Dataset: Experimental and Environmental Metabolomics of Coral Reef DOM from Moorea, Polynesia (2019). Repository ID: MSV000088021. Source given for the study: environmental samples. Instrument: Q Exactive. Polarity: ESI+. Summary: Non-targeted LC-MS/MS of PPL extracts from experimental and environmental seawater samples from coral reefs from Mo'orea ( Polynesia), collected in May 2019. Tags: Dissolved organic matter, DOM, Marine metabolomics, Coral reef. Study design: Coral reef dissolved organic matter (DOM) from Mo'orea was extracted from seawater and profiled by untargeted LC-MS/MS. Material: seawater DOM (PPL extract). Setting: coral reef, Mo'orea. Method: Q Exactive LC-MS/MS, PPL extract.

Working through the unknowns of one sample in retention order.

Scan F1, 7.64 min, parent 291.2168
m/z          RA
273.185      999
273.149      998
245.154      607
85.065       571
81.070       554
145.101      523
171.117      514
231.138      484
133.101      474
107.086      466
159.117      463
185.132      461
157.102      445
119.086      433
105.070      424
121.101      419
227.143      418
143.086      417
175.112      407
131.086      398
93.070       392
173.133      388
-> Tentative composition C15H31O5+. This scan alone may not settle the call. (p = 0.74)

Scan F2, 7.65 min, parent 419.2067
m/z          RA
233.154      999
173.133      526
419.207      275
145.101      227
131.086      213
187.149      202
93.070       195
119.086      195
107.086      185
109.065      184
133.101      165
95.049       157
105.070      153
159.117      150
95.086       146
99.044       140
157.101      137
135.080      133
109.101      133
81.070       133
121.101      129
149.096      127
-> Ion C23H31O7+, likely [M+H]+ of C23H30O7; structure open. (p = 0.73)

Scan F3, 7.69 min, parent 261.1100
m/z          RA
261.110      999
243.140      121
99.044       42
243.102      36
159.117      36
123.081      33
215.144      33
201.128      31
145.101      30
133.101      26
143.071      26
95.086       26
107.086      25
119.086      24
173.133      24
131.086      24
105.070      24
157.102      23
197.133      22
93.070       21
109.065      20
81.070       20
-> Ion C13H18NaO4+, likely [M+Na]+ of C13H18O4; structure open. (p = 0.88)

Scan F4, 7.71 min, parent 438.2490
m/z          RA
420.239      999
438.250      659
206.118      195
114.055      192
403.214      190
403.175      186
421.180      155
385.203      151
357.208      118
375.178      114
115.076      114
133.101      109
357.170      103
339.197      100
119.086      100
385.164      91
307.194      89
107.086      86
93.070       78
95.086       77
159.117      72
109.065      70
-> Tentative composition C23H36NO7+. (p = 0.75)

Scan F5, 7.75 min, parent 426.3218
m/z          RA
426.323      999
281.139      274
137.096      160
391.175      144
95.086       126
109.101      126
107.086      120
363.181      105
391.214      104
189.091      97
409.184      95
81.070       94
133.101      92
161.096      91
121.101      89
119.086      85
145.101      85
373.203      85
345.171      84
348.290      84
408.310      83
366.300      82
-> Tentative composition C24H44NO5+. (p = 0.73)

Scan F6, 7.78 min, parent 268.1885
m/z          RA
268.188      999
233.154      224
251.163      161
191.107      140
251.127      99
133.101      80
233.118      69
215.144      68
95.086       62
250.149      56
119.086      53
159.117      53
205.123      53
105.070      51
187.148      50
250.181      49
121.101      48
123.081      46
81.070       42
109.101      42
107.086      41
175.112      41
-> Tentative composition C13H27NNaO3+. This ion alone may not settle the call.

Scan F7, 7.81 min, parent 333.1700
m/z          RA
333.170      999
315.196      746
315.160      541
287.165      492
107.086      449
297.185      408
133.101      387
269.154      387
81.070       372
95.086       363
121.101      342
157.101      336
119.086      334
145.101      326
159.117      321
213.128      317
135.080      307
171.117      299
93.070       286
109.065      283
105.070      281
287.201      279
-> Ion formula C19H25O5+; adduct and structure open. (p = 1.00)

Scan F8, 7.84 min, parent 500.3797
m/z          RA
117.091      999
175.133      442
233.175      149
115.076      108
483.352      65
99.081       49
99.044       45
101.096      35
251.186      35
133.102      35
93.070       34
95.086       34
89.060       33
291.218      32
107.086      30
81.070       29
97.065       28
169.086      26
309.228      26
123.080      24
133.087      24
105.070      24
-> Likely PPG (8), CC(O)COC(C)COC(C)COC(C)COC(C)COC(C)COC(C)COC(C)CO (C24H50O9, [M+NH4]+). Likely class: Organooxygen compounds. (p = 0.75).
Chance of each structure for C24H50O9 [M+NH4]+: PPG (8), CC(O)COC(C)COC(C)COC(C)COC(C)COC(C)COC(C)COC(C)CO: 75% | OCCCOCCCOCCCOCCCOCCCOCCCOCCCOCCCO: 5% | CC(O)COC(C)COC(C)COC(C)COCC(C)OCC(C)OCC(C)OCC(C)O: 4% | other: 16%

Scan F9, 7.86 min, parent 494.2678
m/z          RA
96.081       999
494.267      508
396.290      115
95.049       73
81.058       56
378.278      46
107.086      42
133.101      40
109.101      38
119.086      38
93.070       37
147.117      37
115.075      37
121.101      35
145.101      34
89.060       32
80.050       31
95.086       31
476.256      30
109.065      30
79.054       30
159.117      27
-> Ranked ion formulas (unconfirmed): C26H41NO6P+ (96% of fragment height). The first would be C26H40NO6P as [M+H]+. Losses from the precursor: H3PO4 to 396.290. Fragments with one fitting formula: 96.081 C6H10N+, 95.049 C6H7O+.

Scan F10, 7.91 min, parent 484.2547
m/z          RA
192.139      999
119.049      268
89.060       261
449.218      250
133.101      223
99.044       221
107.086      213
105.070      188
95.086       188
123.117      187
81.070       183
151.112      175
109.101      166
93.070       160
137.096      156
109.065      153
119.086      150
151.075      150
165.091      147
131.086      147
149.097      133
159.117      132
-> Tentative composition C24H38NO9+. (p = 0.82)

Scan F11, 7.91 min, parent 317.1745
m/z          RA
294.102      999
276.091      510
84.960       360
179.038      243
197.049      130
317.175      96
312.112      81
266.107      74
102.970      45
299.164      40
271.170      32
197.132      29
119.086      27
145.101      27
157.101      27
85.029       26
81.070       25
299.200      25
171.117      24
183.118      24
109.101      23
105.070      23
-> Ion formula C19H25O4+; adduct and structure open. May be an in-source fragment. Some main peaks are unassigned, so the spectrum may be mixed.

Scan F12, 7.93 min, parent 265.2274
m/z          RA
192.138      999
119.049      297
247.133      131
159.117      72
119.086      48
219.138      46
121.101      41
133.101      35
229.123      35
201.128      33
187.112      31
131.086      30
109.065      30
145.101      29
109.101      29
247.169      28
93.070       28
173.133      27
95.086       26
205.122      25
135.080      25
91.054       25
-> Tentative composition C16H29N2O+. The call may need more than this one scan. (p = 0.58)

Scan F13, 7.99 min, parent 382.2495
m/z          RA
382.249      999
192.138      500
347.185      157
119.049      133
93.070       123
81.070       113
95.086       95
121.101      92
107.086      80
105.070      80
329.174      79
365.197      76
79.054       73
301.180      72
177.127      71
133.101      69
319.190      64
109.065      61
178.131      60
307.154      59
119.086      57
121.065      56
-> Fragments with one fitting formula: 95.086 C7H11+, 93.070 C7H9+, 81.070 C6H9+.

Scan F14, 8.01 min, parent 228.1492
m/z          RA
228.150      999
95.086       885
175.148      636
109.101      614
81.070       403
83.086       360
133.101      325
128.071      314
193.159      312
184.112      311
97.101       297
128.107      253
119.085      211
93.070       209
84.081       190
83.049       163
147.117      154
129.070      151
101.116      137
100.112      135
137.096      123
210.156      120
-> Tentative composition C14H18N3+. (p = 0.76)

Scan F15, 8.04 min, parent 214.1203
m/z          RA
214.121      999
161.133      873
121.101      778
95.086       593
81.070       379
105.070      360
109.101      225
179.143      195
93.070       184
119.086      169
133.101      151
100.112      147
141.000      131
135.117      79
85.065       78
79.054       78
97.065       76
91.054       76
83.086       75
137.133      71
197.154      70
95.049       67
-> Tentative composition C12H17NNaO+. (p = 0.75)
